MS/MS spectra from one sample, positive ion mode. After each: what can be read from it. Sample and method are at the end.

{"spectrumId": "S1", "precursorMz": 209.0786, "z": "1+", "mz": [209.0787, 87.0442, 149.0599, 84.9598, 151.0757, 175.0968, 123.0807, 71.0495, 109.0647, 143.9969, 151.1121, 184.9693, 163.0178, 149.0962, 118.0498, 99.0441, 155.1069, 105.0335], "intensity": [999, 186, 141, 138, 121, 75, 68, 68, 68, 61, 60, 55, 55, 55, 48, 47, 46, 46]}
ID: C9H14NaO4+; most likely C9H14O4 as [M+Na]+. No structure assigned. This ion alone may not settle the call. It comes off at 1.3 min.
Fragment ions: m/z 209.0787 C9H14NaO4+ precursor; m/z 151.0757 C9H11O2+; m/z 149.0599 C9H9O2+; m/z 123.0807 C8H11O+; m/z 109.0647 C7H9O+; m/z 105.0335 C7H5O+; m/z 99.0441 C5H7O2+; m/z 87.0442 C4H7O2+; m/z 71.0495 C4H7O+

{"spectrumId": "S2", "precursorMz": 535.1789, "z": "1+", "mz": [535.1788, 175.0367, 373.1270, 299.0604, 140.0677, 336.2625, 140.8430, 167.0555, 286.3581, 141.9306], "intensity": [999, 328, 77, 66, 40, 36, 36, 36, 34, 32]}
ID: C24H32NaO12+; most likely C24H32O12 as [M+Na]+. No structure assigned. It comes off at 1.3 min.
Fragment ions: m/z 535.1788 C24H32NaO12+ precursor; m/z 373.1270 C18H22NaO7+; m/z 175.0367 C8H8NaO3+; m/z 167.0555 C5H11O6+

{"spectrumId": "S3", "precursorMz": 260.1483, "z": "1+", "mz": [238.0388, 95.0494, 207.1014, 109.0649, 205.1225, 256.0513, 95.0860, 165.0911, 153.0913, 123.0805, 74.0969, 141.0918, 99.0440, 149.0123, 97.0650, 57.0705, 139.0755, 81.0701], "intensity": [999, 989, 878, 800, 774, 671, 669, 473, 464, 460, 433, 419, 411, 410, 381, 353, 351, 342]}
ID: C12H22NO5+; most likely C12H21NO5 as [M+H]+. No structure assigned. Class: Carboxylic acids and derivatives. A better scan would help confirm this. It comes off at 1.3 min.
Fragment ions: m/z 207.1014 C12H15O3+; m/z 165.0911 C10H13O2+; m/z 153.0913 C9H13O2+; m/z 141.0918 C8H13O2+; m/z 139.0755 C8H11O2+; m/z 123.0805 C8H11O+; m/z 109.0649 C7H9O+; m/z 99.0440 C5H7O2+; m/z 97.0650 C6H9O+; m/z 95.0860 C7H11+; m/z 95.0494 C6H7O+; m/z 81.0701 C6H9+; m/z 74.0969 C4H12N+; m/z 57.0705 C4H9+

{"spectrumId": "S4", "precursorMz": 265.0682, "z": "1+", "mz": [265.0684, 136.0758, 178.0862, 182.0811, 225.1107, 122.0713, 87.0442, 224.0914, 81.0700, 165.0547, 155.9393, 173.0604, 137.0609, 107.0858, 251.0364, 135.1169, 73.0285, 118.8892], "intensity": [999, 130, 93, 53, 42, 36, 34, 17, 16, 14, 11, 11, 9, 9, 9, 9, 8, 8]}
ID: Tentative composition C11H14NaO6+. A better scan would help confirm this. It comes off at 1.3 min.

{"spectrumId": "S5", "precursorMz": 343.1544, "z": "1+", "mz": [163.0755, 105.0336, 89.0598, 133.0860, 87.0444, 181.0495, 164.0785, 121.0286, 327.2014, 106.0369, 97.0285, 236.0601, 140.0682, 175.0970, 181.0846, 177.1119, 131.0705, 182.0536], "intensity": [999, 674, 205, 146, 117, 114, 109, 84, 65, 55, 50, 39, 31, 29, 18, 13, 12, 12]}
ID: [M+H]+ of C20H22O5; best candidate, uncertain: Di(propylene glycol) dibenzoate, CC(COCC(C)OC(=O)c1ccccc1)OC(=O)c1ccccc1. Class: Benzene and substituted derivatives. It comes off at 1.3 min.
Fragment ions: m/z 181.0495 C9H9O4+; m/z 163.0755 C10H11O2+; m/z 121.0286 C7H5O2+; m/z 105.0336 C7H5O+; m/z 97.0285 C5H5O2+; m/z 87.0444 C4H7O2+
Ranked candidates for C20H22O5 [M+H]+: 58% Di(propylene glycol) dibenzoate, CC(COCC(C)OC(=O)c1ccccc1)OC(=O)c1ccccc1; 11% 2-(2-benzoyloxypropoxy)propyl benzoate, CC(COC(=O)c1ccccc1)OCC(C)OC(=O)c1ccccc1; 10% 3-(3-benzoyloxypropoxy)propyl benzoate, O=C(OCCCOCCCOC(=O)c1ccccc1)c1ccccc1; 9% 2-(1-benzoyloxypropan-2-yloxy)propyl benzoate, CC(COC(=O)c1ccccc1)OC(C)COC(=O)c1ccccc1; 12% none of these

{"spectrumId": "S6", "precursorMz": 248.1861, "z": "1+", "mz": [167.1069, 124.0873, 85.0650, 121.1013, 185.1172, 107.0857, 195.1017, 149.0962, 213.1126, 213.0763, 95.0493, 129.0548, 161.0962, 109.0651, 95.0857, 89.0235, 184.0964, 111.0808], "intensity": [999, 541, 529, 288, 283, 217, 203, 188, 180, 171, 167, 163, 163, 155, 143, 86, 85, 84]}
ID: C12H26NO4+; most likely C12H22O4 as [M+NH4]+. No structure assigned. It comes off at 1.3 min.
Fragment ions: m/z 185.1172 C10H17O3+; m/z 167.1069 C10H15O2+; m/z 149.0962 C10H13O+; m/z 129.0548 C6H9O3+; m/z 121.1013 C9H13+; m/z 111.0808 C7H11O+; m/z 109.0651 C7H9O+; m/z 107.0857 C8H11+; m/z 95.0857 C7H11+; m/z 95.0493 C6H7O+; m/z 89.0235 C3H5O3+; m/z 85.0650 C5H9O+

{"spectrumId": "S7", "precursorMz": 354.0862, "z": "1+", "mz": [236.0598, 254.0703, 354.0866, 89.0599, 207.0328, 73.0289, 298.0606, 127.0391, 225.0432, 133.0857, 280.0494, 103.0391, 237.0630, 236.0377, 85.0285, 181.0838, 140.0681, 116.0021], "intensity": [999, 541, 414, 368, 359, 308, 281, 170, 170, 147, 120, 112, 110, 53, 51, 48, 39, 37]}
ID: Mass differences fit C5H7NO3 to 225.0432. By mass alone: 103.0391 C4H7O3+, 89.0599 C4H9O2+, 85.0285 C4H5O2+, 73.0289 C3H5O2+. Often a marker: 89.0599 (polyethylene glycol unit); isomers are possible. It comes off at 1.2 min.

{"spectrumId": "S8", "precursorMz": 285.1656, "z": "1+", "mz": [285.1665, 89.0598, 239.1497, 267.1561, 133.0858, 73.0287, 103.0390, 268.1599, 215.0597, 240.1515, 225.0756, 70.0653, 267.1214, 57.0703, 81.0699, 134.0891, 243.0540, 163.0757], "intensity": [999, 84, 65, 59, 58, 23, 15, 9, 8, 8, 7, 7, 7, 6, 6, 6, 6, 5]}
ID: Mass differences fit H2O to 267.1561. Candidate ion formulas, none certain: C10H25N2O7+ (70% of fragment height). If right, neutral C10H24N2O7, [M+H]+. Under C10H25N2O7+: fragments: 267.1561 C10H23N2O6+, 133.0858 C6H13O3+, 103.0390 C4H7O3+, 89.0598 C4H9O2+, 81.0699 C6H9+, 73.0287 C3H5O2+, 70.0653 C4H8N+, 57.0703 C4H9+. It comes off at 1.3 min.

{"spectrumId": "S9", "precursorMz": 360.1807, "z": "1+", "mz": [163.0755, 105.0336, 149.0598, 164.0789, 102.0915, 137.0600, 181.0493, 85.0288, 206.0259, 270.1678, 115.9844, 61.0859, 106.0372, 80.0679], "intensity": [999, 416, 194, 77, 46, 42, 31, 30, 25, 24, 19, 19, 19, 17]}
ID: [M+NH4]+ of C20H22O5; best candidate, uncertain: Di(propylene glycol) dibenzoate, CC(COCC(C)OC(=O)c1ccccc1)OC(=O)c1ccccc1. Class: Benzene and substituted derivatives. It comes off at 1.3 min.
Fragment ions: m/z 163.0755 C10H11O2+; m/z 149.0598 C9H9O2+; m/z 137.0600 C8H9O2+; m/z 105.0336 C7H5O+
Ranked candidates for C20H22O5 [M+NH4]+: 61% Di(propylene glycol) dibenzoate, CC(COCC(C)OC(=O)c1ccccc1)OC(=O)c1ccccc1; 14% 2-(2-benzoyloxypropoxy)propyl benzoate, CC(COC(=O)c1ccccc1)OCC(C)OC(=O)c1ccccc1; 6% 2-(1-benzoyloxypropan-2-yloxy)propyl benzoate, CC(COC(=O)c1ccccc1)OC(C)COC(=O)c1ccccc1; 4% 3-(3-benzoyloxypropoxy)propyl benzoate, O=C(OCCCOCCCOC(=O)c1ccccc1)c1ccccc1; 15% none of these

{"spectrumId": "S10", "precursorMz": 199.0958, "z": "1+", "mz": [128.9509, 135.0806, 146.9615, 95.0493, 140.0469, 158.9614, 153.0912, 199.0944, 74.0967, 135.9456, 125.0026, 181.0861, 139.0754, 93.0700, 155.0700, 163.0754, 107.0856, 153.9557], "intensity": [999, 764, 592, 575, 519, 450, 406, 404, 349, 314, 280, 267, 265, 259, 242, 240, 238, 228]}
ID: Composition C10H15O4+; not identified further. A better scan would help confirm this. It comes off at 1.2 min.

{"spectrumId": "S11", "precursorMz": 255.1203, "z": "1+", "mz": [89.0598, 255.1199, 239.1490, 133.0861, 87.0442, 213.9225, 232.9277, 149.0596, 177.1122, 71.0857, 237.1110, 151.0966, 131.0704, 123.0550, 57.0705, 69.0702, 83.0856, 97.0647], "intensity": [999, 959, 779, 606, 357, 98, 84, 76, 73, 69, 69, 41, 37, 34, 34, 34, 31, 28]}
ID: C11H20NaO5+; most likely C11H20O5 as [M+Na]+. No structure assigned. A better scan would help confirm this. It comes off at 1.2 min.
Fragment ions: m/z 255.1199 C11H20NaO5+ precursor; m/z 237.1110 C11H18NaO4+; m/z 177.1122 C8H17O4+; m/z 151.0966 C6H15O4+; m/z 149.0596 C9H9O2+; m/z 133.0861 C6H13O3+; m/z 89.0598 C4H9O2+; m/z 87.0442 C4H7O2+; m/z 71.0857 C5H11+

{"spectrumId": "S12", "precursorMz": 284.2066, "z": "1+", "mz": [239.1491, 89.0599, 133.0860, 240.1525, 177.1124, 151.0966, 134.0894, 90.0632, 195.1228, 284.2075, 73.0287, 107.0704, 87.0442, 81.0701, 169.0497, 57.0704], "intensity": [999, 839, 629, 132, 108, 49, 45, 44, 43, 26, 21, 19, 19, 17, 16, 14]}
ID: [M+NH4]+ of C12H26O6; best candidate, uncertain: 3,6,9,12,15-Pentaoxaheptadecan-1-ol, CCOCCOCCOCCOCCOCCO. Class: Organooxygen compounds. It comes off at 1.2 min.
Fragment ions: m/z 284.2075 C12H30NO6+ precursor; m/z 239.1491 C10H23O6+; m/z 195.1228 C8H19O5+; m/z 151.0966 C6H15O4+; m/z 133.0860 C6H13O3+; m/z 89.0599 C4H9O2+
Ranked candidates for C12H26O6 [M+NH4]+: 55% 3,6,9,12,15-Pentaoxaheptadecan-1-ol, CCOCCOCCOCCOCCOCCO; 45% none of these

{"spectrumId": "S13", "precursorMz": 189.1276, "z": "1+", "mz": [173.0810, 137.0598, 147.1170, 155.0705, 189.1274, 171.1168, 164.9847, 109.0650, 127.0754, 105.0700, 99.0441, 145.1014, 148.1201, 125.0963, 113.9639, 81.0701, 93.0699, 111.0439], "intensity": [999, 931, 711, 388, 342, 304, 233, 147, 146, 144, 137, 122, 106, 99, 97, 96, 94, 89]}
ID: Tentative composition C13H17O+. Much of the strong signal is not assigned to this ion. It comes off at 1.3 min.

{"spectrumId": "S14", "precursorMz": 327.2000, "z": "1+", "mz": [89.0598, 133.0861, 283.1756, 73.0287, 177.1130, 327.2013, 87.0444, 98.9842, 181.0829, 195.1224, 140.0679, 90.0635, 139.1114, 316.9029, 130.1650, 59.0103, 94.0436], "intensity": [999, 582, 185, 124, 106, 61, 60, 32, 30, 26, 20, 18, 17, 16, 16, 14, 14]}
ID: [M+H]+ of C14H30O8; best candidate, uncertain: heptaethylene glycol, OCCOCCOCCOCCOCCOCCOCCO. Class: Organooxygen compounds. It comes off at 1.3 min.
Fragment ions: m/z 327.2013 C14H31O8+ precursor; m/z 283.1756 C12H27O7+; m/z 177.1130 C8H17O4+; m/z 133.0861 C6H13O3+; m/z 89.0598 C4H9O2+; m/z 87.0444 C4H7O2+; m/z 73.0287 C3H5O2+
Ranked candidates for C14H30O8 [M+H]+: 59% heptaethylene glycol, OCCOCCOCCOCCOCCOCCOCCO; 41% none of these

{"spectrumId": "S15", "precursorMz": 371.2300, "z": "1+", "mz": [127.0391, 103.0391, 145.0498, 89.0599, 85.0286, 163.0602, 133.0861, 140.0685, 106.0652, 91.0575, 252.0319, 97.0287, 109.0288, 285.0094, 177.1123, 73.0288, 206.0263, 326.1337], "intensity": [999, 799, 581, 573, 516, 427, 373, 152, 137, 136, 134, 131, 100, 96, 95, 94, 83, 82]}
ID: [M+H]+ of C16H34O9; best candidate, uncertain: Octaethylene glycol, OCCOCCOCCOCCOCCOCCOCCOCCO. A better scan would help confirm this. It comes off at 1.3 min.
Fragment ions: m/z 177.1123 C8H17O4+; m/z 163.0602 C6H11O5+; m/z 145.0498 C6H9O4+; m/z 133.0861 C6H13O3+; m/z 127.0391 C6H7O3+; m/z 109.0288 C6H5O2+; m/z 103.0391 C4H7O3+; m/z 97.0287 C5H5O2+; m/z 89.0599 C4H9O2+; m/z 85.0286 C4H5O2+; m/z 73.0288 C3H5O2+
Ranked candidates for C16H34O9 [M+H]+: 66% Octaethylene glycol, OCCOCCOCCOCCOCCOCCOCCOCCO; 34% none of these

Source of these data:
Source: Homo sapiens
MS platform: Q Exactive
Time: day 4
Material: feces
Method: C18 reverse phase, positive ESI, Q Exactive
Extract: ethanol-water (9:1)
Keywords: SEED, untargeted metabolomics, fecal
